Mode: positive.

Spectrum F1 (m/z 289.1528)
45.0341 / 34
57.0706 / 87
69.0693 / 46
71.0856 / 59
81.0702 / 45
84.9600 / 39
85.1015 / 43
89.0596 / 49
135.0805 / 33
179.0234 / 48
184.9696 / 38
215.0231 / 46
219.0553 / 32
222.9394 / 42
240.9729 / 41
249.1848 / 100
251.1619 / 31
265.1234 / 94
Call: Ion formula C12H27NaO4P+; adduct and structure open. This ion alone may not settle the call. Some main peaks are unassigned, so the spectrum may be mixed. Observed at 508 s.

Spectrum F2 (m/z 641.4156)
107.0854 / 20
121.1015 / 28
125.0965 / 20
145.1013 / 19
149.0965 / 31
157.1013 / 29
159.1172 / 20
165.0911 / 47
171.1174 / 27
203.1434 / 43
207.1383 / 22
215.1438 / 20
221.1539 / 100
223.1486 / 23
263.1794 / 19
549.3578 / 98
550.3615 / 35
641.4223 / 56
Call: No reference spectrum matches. Formula candidates: C42H57O5+ (100% of fragment height); C35H62O8P+ (100% of fragment height). Low-mass fragments fit 171.1174 C13H15+, 159.1172 C12H15+, 157.1013 C12H13+, 145.1013 C11H13+, 121.1015 C9H13+, 107.0854 C8H11+. Observed at 519 s.

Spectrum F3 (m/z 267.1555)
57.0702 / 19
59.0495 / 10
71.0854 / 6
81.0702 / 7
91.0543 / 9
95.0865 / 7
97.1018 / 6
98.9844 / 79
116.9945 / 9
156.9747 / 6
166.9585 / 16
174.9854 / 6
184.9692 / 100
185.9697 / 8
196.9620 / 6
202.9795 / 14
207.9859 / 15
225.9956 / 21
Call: Tentative composition C13H24NaO4+. Some main peaks are unassigned, so the spectrum may be mixed. Observed at 520 s.

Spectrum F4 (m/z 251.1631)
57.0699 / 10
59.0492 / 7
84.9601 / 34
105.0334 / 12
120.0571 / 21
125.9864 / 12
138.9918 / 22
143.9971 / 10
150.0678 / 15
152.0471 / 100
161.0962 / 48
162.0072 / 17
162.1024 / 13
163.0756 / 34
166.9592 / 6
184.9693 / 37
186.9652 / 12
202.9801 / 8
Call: C15H23O3+; most likely C15H22O3 as [M+H]+. No structure assigned. (p = 0.86). Observed at 535 s.
Peaks:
  57.0699 C4H9+
  59.0492 C3H7O+
  105.0334 C7H5O+
  161.0962 C11H13O+ (loss of C4H10O2)
  163.0756 C10H11O2+ (loss of C5H12O)

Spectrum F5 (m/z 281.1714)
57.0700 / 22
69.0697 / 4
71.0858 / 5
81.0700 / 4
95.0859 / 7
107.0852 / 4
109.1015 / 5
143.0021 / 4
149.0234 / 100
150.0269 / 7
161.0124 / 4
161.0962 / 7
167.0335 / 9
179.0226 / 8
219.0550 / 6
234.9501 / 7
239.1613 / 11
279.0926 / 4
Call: Tentative composition C14H26NaO4+. This ion alone may not settle the call. Observed at 540 s.

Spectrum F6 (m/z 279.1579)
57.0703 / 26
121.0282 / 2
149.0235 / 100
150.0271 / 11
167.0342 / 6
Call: [M+H]+ of C16H22O4; a weak lead is Dibutyl phthalate, CCCCOC(=O)c1ccccc1C(=O)OCCCC or something close to it. (p = 0.55). Observed at 542 s.
Ranked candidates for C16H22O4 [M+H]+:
  Dibutyl phthalate, CCCCOC(=O)c1ccccc1C(=O)OCCCC: 0.55
  Diisobutyl phthalate, CC(C)COC(=O)c1ccccc1C(=O)OCC(C)C: 0.11
  none of these: 0.34
Peaks:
  57.0703 C4H9+
  149.0235 C8H5O3+
  167.0342 C8H7O4+

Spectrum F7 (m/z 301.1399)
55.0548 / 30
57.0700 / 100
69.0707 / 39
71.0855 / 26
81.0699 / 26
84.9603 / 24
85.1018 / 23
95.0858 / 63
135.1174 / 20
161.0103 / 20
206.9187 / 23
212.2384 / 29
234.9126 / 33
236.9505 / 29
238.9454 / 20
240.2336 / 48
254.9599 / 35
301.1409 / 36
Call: C16H22NaO4+; most likely C16H22O4 as [M+Na]+. No structure assigned. Some main peaks are unassigned, so the spectrum may be mixed. Observed at 547 s.

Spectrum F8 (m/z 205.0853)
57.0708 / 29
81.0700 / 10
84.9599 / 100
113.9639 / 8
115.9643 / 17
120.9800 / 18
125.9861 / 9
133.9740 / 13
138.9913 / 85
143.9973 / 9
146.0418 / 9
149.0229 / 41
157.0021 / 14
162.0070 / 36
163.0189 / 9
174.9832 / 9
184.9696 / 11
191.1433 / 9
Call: Tentative composition C12H13O3+. Some main peaks are unassigned, so the spectrum may be mixed. Observed at 553 s.

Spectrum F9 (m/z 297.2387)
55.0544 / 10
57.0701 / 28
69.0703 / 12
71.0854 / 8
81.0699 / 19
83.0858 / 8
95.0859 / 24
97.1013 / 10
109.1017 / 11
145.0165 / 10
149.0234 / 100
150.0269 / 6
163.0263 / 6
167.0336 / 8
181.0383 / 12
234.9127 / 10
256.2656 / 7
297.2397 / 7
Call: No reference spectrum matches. Formula: undetermined. Low-mass fragments fit 109.1017 C8H13+, 97.1013 C7H13+, 95.0859 C7H11+, 83.0858 C6H11+, 81.0699 C6H9+, 71.0854 C5H11+, 69.0703 C5H9+, 57.0701 C4H9+, 55.0544 C4H7+. Observed at 555 s.

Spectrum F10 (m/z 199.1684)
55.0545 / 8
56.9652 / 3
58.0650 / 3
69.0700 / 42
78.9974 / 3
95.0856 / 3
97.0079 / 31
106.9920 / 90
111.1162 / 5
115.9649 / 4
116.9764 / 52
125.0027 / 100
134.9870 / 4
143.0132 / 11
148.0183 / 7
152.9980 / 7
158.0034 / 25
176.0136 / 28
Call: C12H23O2+; most likely C12H22O2 as [M+H]+. No structure assigned. Some main peaks are unassigned, so the spectrum may be mixed. Observed at 558 s.

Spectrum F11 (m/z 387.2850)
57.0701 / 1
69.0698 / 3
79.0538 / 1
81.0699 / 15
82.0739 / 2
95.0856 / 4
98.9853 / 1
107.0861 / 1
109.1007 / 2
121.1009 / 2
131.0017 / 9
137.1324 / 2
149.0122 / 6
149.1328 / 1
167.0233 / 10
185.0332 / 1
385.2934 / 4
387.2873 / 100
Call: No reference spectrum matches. Formula: undetermined. Low-mass fragments fit 149.1328 C11H17+, 137.1324 C10H17+, 121.1009 C9H13+, 107.0861 C8H11+, 95.0856 C7H11+, 81.0699 C6H9+, 79.0538 C6H7+, 69.0698 C5H9+, 57.0701 C4H9+. Observed at 575 s.

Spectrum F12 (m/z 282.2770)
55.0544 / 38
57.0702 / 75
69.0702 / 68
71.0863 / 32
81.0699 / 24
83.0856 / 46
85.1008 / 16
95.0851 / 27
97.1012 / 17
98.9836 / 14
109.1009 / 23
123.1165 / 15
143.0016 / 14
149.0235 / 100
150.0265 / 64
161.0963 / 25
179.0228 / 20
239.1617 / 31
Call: Ion formula C18H36NO+; adduct and structure open. (p = 0.94). Observed at 589 s.
Peaks:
  55.0544 C4H7+
  57.0702 C4H9+
  69.0702 C5H9+
  71.0863 C5H11+
  81.0699 C6H9+
  83.0856 C6H11+
  85.1008 C6H13+
  95.0851 C7H11+
  97.1012 C7H13+
  109.1009 C8H13+
  123.1165 C9H15+

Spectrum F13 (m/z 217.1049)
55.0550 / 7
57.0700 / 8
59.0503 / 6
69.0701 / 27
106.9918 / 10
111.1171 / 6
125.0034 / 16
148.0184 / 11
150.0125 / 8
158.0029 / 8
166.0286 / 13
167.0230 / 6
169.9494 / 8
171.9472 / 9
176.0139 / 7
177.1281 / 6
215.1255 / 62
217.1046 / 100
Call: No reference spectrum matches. Formula: undetermined. Low-mass fragments fit 59.0503 C3H7O+, 57.0700 C4H9+, 55.0550 C4H7+. Observed at 592 s.

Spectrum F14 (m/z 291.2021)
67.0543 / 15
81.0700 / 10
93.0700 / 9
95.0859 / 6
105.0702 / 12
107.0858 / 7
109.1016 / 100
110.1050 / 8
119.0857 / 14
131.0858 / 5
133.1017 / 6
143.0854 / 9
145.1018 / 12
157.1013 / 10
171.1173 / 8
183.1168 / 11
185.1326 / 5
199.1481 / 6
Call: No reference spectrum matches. Formula: undetermined. Low-mass fragments fit 81.0700 C6H9+, 67.0543 C5H7+. Observed at 597 s.

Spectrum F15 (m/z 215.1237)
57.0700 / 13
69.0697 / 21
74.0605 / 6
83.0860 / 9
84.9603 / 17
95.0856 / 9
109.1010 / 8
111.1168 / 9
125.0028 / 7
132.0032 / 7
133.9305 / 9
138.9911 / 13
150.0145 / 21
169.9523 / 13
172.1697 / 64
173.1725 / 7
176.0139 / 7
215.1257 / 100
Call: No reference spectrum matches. Formula: undetermined. Low-mass fragments fit 74.0605 C3H8NO+, 57.0700 C4H9+. Observed at 601 s.

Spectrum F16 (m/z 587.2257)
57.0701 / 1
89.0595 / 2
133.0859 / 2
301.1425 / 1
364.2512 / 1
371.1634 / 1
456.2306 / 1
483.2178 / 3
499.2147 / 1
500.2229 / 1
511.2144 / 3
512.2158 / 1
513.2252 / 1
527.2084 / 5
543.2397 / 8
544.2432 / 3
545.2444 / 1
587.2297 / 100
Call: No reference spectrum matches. Formula: undetermined. Precursor loses CO2 to 543.2397, C2H4O2 to 527.2084. Low-mass fragments fit 89.0595 C4H9O2+, 57.0701 C4H9+. Observed at 620 s.

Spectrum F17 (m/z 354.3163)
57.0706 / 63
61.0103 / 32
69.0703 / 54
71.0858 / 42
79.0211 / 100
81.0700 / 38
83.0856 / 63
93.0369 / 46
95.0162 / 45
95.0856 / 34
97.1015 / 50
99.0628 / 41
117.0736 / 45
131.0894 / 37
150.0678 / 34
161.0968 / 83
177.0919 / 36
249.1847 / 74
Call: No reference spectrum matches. Formula: undetermined. Low-mass fragments fit 97.1015 C7H13+, 95.0856 C7H11+, 83.0856 C6H11+, 81.0700 C6H9+, 71.0858 C5H11+, 69.0703 C5H9+, 57.0706 C4H9+. Observed at 626 s.

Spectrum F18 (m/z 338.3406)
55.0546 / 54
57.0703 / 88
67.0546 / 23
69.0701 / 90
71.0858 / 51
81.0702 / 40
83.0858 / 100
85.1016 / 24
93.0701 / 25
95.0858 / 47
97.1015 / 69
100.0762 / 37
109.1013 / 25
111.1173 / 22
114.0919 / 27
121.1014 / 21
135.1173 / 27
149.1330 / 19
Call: C22H44NO+; most likely C22H43NO as [M+H]+. No structure assigned. Class: Fatty Acyls. (p = 0.90). Observed at 638 s.
Peaks:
  55.0546 C4H7+
  57.0703 C4H9+
  67.0546 C5H7+
  69.0701 C5H9+
  71.0858 C5H11+
  81.0702 C6H9+
  83.0858 C6H11+
  85.1016 C6H13+
  93.0701 C7H9+
  95.0858 C7H11+
  97.1015 C7H13+
  100.0762 C5H10NO+
  109.1013 C8H13+
  111.1173 C8H15+
  114.0919 C6H12NO+
  121.1014 C9H13+
  135.1173 C10H15+
  149.1330 C11H17+

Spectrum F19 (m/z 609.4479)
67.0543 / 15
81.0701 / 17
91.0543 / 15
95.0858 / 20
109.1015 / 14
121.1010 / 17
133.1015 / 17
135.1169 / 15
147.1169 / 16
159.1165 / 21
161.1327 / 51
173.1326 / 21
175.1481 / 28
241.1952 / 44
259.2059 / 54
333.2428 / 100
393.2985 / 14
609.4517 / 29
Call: Tentative composition C39H61O5+. Observed at 642 s.
Peaks:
  67.0543 C5H7+
  81.0701 C6H9+
  91.0543 C7H7+
  95.0858 C7H11+
  109.1015 C8H13+
  121.1010 C9H13+
  133.1015 C10H13+
  135.1169 C10H15+
  147.1169 C11H15+
  159.1165 C12H15+
  161.1327 C12H17+
  173.1326 C13H17+
  175.1481 C13H19+
  241.1952 C18H25+
  259.2059 C18H27O+
  333.2428 C21H33O3+
  393.2985 C24H41O4+
  609.4517 C39H61O5+ precursor

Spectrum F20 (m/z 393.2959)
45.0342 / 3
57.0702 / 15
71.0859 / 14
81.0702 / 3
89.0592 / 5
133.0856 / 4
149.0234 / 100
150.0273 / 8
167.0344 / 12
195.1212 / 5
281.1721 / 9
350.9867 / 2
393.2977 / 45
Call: C22H42NaO4+; most likely C22H42O4 as [M+Na]+. No structure assigned. Observed at 643 s.

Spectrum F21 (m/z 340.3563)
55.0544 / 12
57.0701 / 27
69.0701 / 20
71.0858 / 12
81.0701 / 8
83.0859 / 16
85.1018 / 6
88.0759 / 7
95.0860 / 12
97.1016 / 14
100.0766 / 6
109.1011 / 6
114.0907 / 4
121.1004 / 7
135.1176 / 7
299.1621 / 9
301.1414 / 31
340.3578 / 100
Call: C22H46NO+; most likely C22H45NO as [M+H]+. No structure assigned. This scan alone may not settle the call. (p = 0.78). Observed at 659 s.
Peaks:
  55.0544 C4H7+
  57.0701 C4H9+
  69.0701 C5H9+
  71.0858 C5H11+
  81.0701 C6H9+
  83.0859 C6H11+
  85.1018 C6H13+
  88.0759 C4H10NO+
  95.0860 C7H11+
  97.1016 C7H13+
  100.0766 C5H10NO+
  109.1011 C8H13+
  114.0907 C6H12NO+
  121.1004 C9H13+
  135.1176 C10H15+
  340.3578 C22H46NO+ precursor

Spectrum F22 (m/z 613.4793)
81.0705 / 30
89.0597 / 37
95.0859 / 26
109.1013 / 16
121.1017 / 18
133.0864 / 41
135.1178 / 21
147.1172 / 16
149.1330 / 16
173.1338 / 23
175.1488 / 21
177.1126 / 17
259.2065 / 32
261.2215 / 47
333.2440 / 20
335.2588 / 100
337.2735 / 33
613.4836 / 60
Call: C39H65O5+; most likely C39H64O5 as [M+H]+. No structure assigned. (p = 0.99). Observed at 660 s.
Peaks:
  81.0705 C6H9+
  95.0859 C7H11+
  109.1013 C8H13+
  121.1017 C9H13+
  135.1178 C10H15+
  147.1172 C11H15+
  149.1330 C11H17+
  173.1338 C13H17+
  175.1488 C13H19+
  259.2065 C18H27O+
  261.2215 C18H29O+
  333.2440 C21H33O3+
  335.2588 C21H35O3+
  337.2735 C21H37O3+
  613.4836 C39H65O5+ precursor

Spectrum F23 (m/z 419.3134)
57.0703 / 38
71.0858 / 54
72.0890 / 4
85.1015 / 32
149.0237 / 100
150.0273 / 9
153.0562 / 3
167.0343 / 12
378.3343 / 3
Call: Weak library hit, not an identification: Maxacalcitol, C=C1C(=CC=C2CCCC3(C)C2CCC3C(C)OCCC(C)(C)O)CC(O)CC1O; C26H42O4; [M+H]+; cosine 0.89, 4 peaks. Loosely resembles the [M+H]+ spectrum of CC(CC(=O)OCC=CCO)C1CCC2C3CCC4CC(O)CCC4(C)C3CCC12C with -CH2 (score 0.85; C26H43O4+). Formula candidates: C26H43O4+ (75% of fragment height). If C26H43O4+: fragment formulas: 167.0343 C8H7O4+, 149.0237 C8H5O3+, 85.1015 C6H13+, 71.0858 C5H11+, 57.0703 C4H9+. Observed at 667 s.

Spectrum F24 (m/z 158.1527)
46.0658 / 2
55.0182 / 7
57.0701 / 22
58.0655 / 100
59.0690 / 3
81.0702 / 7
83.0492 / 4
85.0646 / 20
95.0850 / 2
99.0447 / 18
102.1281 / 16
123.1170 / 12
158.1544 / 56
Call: [M+H]+ of C9H19NO; best candidate, uncertain: 2,2,6,6-Tetramethyl-4-piperidinol, CC1(C)CC(O)CC(C)(C)N1. This scan alone may not settle the call. (p = 0.51). Observed at 672 s.
Ranked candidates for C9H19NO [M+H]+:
  2,2,6,6-Tetramethyl-4-piperidinol, CC1(C)CC(O)CC(C)(C)N1: 0.51
  none of these: 0.49
Peaks:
  55.0182 C3H3O+
  57.0701 C4H9+
  58.0655 C3H8N+
  81.0702 C6H9+ (loss of C3H11NO)
  85.0646 C5H9O+ (loss of C4H11N)
  102.1281 C6H16N+ (loss of C3H4O)
  123.1170 C9H15+ (loss of H2O + NH3)
  158.1544 C9H20NO+ precursor

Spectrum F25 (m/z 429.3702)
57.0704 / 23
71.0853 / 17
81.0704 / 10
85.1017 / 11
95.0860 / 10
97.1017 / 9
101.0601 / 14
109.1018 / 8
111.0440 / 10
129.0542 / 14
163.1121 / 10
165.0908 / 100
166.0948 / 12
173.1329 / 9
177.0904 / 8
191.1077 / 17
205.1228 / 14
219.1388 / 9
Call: Tentative composition C29H49O2+. Class: Prenol lipids. (p = 0.83). Observed at 675 s.
Ranked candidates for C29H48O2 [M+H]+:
  Cc1c(C)c2c(c(C)c1O)C=CC(C)(CCCC(C)CCCC(C)CCCC(C)C)O2: 0.30
  C=C(C)C(CCC(C)CCCC(C)C)CCC1(C)CCc2c(C)c(O)c(C)c(C)c2O1: 0.04
  Cc1c(C)c2c(c(C)c1O)CCC(C)(CCCC(C)CCCC(C)CCC1CC1C)O2: 0.04
  none of these: 0.62
Peaks:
  57.0704 C4H9+
  71.0853 C5H11+
  81.0704 C6H9+
  85.1017 C6H13+
  95.0860 C7H11+
  97.1017 C7H13+
  101.0601 C5H9O2+
  109.1018 C8H13+
  111.0440 C6H7O2+
  163.1121 C11H15O+
  165.0908 C10H13O2+
  173.1329 C13H17+
  177.0904 C11H13O2+
  191.1077 C12H15O2+
  205.1228 C13H17O2+
  219.1388 C14H19O2+

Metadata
Organism: Taonia atomaria
Mass spectrometer: LCMS-qTOF
Study design: Surface metabolites of the brown alga Taonia atomaria were extracted by a brief methanol dip as part of the EMBRC-France EMPREINTES project.
Preparation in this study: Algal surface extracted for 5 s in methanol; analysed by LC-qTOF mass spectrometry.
This injection: material: algal surface extract; extract: methanol, 5 s surface dip
Project: Taonia atomaria EMPREINTES project
